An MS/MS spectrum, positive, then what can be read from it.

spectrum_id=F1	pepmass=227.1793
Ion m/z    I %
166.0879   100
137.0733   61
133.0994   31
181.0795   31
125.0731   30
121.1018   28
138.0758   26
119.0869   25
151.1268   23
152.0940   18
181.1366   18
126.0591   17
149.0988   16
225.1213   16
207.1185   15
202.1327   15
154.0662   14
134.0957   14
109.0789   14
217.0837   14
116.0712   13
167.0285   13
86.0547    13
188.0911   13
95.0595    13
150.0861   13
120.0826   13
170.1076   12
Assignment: Precursor loses C2H6O to 181.1366. By mass alone: 121.1018 C9H13+. No formula scored well. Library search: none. RT = 3.8 min

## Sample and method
Organism: Homo sapiens
Instrument: maXis
Study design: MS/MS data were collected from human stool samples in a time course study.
Method: maXis instrument, MS/MS
Material: stool
Data set: Human Stool Study from Human Stool
Keywords: Human, Time Course, Stool
